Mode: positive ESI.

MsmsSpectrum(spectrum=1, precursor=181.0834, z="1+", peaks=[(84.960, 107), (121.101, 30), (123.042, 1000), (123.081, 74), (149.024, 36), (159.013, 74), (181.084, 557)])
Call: Ion formula probably C8H14NaO3+.
Peak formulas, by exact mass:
123.042 = C5H8NaO2+ (C3H6O lost)
123.081 = C8H11O+ (H3NaO2 lost)
181.084 = C8H14NaO3+ precursor
Candidates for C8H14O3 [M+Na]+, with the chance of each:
1-hydroxypropyl 2-methylbut-2-enoate, CC=C(C)C(=O)OC(O)CC 27%
4-hydroxy-4-methylheptane-2,6-dione, CC(=O)CC(C)(O)CC(C)=O 9%
1-hydroxypropyl 3-methylbut-2-enoate, CCC(O)OC(=O)C=C(C)C 7%
6-hydroxy-6-methylheptane-2,4-dione, CC(=O)CC(=O)CC(C)(C)O 6%
something else 51%

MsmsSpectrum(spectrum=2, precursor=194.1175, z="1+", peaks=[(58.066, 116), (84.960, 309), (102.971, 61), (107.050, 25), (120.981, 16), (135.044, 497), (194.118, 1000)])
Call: Tentatively (4-carboxyphenyl)methyl-trimethylazanium, C[N+](C)(C)Cc1ccc(C(=O)O)cc1 (C11H16NO2, [M]+).
Peak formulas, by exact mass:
58.066 = C3H8N+
107.050 = C7H7O+ (C4H9NO lost)
135.044 = C8H7O2+ (C3H9N lost)
194.118 = C11H16NO2+ precursor
Candidates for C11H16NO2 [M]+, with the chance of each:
(4-carboxyphenyl)methyl-trimethylazanium, C[N+](C)(C)Cc1ccc(C(=O)O)cc1 53%
(3-carboxyphenyl)methyl-trimethylazanium, C[N+](C)(C)Cc1cccc(C(=O)O)c1 5%
something else 42%

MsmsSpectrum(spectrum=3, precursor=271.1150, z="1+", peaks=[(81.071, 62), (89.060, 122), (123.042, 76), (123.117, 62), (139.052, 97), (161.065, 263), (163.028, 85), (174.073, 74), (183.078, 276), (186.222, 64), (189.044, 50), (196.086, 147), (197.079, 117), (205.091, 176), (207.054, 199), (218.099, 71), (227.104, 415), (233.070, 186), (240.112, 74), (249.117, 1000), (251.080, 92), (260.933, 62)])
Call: Ion formula probably C11H20NaO6+. The call may need more than this one scan.

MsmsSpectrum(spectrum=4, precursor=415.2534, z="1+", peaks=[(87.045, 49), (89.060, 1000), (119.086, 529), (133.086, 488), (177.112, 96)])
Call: Likely Nonaethylene glycol, OCCOCCOCCOCCOCCOCCOCCOCCOCCO (C18H38O10, [M+H]+).
Peak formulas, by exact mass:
87.045 = C4H7O2+
89.060 = C4H9O2+
119.086 = C9H11+
133.086 = C6H13O3+
177.112 = C8H17O4+
Candidates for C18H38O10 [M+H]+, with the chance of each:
Nonaethylene glycol, OCCOCCOCCOCCOCCOCCOCCOCCOCCO 89%
something else 11%

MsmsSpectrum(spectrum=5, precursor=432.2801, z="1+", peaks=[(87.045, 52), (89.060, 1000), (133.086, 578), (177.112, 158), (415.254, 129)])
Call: Likely Nonaethylene glycol, OCCOCCOCCOCCOCCOCCOCCOCCOCCO (C18H38O10, [M+NH4]+). Likely class: Organooxygen compounds.
Peak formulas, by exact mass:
87.045 = C4H7O2+
89.060 = C4H9O2+
133.086 = C6H13O3+
177.112 = C8H17O4+
415.254 = C18H39O10+ (NH3 lost)
Candidates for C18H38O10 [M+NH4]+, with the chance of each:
Nonaethylene glycol, OCCOCCOCCOCCOCCOCCOCCOCCOCCO 88%
something else 12%

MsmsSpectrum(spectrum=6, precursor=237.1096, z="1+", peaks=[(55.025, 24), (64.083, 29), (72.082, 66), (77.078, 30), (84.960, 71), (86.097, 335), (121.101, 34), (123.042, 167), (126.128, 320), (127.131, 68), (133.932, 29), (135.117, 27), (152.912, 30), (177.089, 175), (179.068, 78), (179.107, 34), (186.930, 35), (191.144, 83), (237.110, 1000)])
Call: Mass differences fit C2H4O2 to 177.089. Fragments with one fitting formula: 135.117 C10H15+, 121.101 C9H13+. No formula scored well. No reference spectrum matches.

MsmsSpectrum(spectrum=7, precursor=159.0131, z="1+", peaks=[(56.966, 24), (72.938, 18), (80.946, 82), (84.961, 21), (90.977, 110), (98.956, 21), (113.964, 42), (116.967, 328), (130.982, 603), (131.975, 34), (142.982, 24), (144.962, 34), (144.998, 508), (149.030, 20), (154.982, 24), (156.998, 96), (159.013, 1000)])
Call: Likely inorganic or metal-containing ion.

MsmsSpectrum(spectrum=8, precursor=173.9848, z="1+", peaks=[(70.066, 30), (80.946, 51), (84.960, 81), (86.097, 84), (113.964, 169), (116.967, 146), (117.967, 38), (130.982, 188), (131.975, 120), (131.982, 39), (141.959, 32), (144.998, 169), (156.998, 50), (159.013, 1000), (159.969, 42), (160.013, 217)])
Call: Likely inorganic or metal-containing ion.

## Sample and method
MS platform: Q Exactive
Preparation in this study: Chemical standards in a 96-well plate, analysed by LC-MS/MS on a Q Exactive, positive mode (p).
Run type: standard
Method: Q Exactive, positive mode, LC-MS/MS
Dataset: MSMS-Chooser - GNPS00006
Keywords: GNPS, Chemical Standards, MSMS-Chooser
